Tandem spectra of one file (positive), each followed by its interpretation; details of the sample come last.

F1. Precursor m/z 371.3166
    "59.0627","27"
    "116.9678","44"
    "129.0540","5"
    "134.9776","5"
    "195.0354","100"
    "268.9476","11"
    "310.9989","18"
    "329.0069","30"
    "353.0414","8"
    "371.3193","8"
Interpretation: Ion formula probably C22H43O4+. The call may need more than this one scan. Much of the strong signal is not assigned to this ion. Retention time: 17.4 min.

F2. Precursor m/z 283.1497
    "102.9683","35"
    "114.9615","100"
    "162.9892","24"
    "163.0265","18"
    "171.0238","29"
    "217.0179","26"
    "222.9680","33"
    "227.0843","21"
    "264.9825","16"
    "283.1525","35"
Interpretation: Assigned ions: 171.0238 C4H12O3PS+, 114.9615 H4O3PS+. Ion C12H28O3PS+, likely [M+H]+ of C12H27O3PS; structure open. Retention time: 13.1 min.

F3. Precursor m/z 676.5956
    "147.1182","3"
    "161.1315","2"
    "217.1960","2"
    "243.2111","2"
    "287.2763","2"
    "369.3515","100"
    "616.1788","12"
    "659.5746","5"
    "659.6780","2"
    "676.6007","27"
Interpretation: Peaks explained: 659.5746 C46H75O2+, 369.3515 C27H45+. A weak lead: CE 19:4, C46H74O2, [M+NH4]+. Retention time: 10.6 min.

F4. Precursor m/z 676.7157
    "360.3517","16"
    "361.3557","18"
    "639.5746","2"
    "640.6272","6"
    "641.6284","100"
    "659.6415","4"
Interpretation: Likely inorganic or metal-containing ion. Retention time: 9.3 min.

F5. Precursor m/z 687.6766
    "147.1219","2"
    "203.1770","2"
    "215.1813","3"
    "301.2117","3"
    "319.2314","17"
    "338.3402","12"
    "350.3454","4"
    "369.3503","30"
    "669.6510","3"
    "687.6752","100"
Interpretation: Candidate ion formulas, none certain: C45H87N2O2+ (score 0.51, explains 55%). If C45H87N2O2+: fragment formulas: 338.3402 C22H44NO+, 203.1770 C10H23N2O2+. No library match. Retention time: 9.5 min.

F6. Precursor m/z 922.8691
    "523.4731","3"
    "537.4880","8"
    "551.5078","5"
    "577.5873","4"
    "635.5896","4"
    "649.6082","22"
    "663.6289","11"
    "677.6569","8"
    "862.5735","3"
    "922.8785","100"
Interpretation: Ion formula probably C58H114NO6+. The selected precursor is its M+2 isotope peak. Retention time: 11.5 min.

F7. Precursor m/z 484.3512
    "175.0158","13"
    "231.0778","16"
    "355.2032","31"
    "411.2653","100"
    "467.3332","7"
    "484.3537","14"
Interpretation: Candidate ion formulas, none certain: C27H51NO4P+ (score 0.67, explains 90%). If right, neutral C27H50NO4P, [M+H]+. If C27H51NO4P+: main product ions: 411.2653 C23H40O4P+, 355.2032 C19H32O4P+. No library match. Retention time: 17.3 min.

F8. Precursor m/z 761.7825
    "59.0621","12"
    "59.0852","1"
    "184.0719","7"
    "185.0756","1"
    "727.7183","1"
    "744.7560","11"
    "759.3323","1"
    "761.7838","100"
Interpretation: Precursor loses NH3 to 744.7560. By mass alone: 59.0852 C4H11+. No formula scored well. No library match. Retention time: 10.1 min.

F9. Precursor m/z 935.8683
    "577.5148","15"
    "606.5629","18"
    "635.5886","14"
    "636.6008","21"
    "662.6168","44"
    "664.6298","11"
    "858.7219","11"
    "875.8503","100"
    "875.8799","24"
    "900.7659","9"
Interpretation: Precursor loses C2H4O2 to 875.8503. Ion formula probably C58H115N2O6+. This ion alone may not settle the call. Retention time: 11.3 min.

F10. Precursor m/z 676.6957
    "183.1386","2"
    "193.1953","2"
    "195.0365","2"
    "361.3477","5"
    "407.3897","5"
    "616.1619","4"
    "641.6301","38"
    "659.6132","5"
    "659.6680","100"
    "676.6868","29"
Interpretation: Precursor loses NH3 to 659.6680. Peaks explained: 659.6680 C45H87O2+, 407.3897 C27H51O2+, 361.3477 C25H45O+. Ion formula probably C45H90NO2+. Retention time: 9.6 min.

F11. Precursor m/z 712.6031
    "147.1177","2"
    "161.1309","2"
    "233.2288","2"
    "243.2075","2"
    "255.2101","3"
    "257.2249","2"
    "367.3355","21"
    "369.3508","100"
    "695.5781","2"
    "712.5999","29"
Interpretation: Peaks explained: 369.3508 C27H45+, 367.3355 C27H43+. A weak lead: CE 22:7, C49H74O2, [M+NH4]+. Retention time: 10.4 min.

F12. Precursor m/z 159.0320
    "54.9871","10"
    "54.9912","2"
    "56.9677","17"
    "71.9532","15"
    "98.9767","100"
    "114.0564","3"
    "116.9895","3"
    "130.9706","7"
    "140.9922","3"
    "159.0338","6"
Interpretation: Likely inorganic or metal-containing ion. Retention time: 11.3 min.

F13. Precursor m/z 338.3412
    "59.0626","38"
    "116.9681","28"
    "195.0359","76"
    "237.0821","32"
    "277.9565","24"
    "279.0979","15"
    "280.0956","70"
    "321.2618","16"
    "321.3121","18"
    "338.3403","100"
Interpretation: Ion formula probably C22H44NO+. The call may need more than this one scan. Much of the strong signal is not assigned to this ion. Retention time: 17.1 min.

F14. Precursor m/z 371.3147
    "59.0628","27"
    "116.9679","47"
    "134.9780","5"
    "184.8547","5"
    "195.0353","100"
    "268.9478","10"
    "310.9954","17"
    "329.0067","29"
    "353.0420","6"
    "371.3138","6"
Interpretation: Ion formula probably C22H43O4+. The call may need more than this one scan. Much of the strong signal is not assigned to this ion. Retention time: 17.0 min.

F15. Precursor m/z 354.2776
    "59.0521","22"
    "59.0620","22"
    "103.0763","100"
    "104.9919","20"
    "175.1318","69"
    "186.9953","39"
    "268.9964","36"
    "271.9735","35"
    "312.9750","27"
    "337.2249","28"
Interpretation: By mass alone: 103.0763 C5H11O2+. No formula scored well. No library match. Retention time: 17.5 min.

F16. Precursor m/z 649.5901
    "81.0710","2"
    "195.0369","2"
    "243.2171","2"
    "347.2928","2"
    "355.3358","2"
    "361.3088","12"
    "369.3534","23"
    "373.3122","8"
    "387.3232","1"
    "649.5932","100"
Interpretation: Fragments: 373.3122 C25H41O2+, 369.3534 C27H45+, 361.3088 C24H41O2+, 355.3358 C26H43+, 347.2928 C23H39O2+, 81.0710 C6H9+. A weak lead: CE 18:2, C45H76O2, [M+H]+. Retention time: 10.9 min.

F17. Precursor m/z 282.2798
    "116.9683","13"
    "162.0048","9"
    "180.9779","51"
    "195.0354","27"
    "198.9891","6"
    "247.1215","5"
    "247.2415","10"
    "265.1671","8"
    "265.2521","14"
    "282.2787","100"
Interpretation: No formula scored well. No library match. Retention time: 13.9 min.

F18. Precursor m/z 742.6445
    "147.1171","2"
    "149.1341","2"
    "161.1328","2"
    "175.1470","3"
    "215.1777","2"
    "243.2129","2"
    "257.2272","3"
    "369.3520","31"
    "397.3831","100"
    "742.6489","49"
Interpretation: Assigned ions: 397.3831 C29H49+, 369.3520 C27H45+. [M+NH4]+ of C51H80O2; probably SE 29:1/22:6, CCC=CCC=CCC=CCC=CCC=CCC=CCCC(=O)OC1CCC2(C)C(=CCC3C2CCC2(C)C(C(C)CCC(CC)C(C)C)CCC32)C1 or a near isomer. Retention time: 10.8 min.
Candidates for C51H80O2 [M+NH4]+, with the chance of each: SE 29:1/22:6, CCC=CCC=CCC=CCC=CCC=CCC=CCCC(=O)OC1CCC2(C)C(=CCC3C2CCC2(C)C(C(C)CCC(CC)C(C)C)CCC32)C1 (0.71); something else (0.29)

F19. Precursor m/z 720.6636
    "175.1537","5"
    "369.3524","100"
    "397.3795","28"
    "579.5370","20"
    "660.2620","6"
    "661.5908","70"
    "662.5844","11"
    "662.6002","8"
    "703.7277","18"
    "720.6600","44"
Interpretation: Precursor loses C3H9N to 661.5908. Peaks explained: 662.5844 C45H76NO2+, 661.5908 C46H77O2+, 369.3524 C27H45+. Ion formula probably C49H86NO2+. Retention time: 11.2 min.

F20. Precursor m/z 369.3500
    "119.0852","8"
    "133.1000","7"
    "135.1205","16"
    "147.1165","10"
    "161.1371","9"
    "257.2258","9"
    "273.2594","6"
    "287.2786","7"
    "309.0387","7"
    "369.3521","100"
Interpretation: Peaks explained: 257.2258 C19H29+, 147.1165 C11H15+. Ion formula probably C27H45+. Retention time: 10.3 min.

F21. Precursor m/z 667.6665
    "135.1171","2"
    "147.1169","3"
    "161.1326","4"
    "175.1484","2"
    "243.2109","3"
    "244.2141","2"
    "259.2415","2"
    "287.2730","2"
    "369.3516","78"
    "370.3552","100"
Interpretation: Candidate ion formulas, none certain: C42H87N2O3+ (score 0.13, explains 76%). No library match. Retention time: 10.8 min.

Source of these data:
Organism: Mus musculus
Material: Plasma
Genotype: db/m control
Method: positive ion mode
Health: control
Title: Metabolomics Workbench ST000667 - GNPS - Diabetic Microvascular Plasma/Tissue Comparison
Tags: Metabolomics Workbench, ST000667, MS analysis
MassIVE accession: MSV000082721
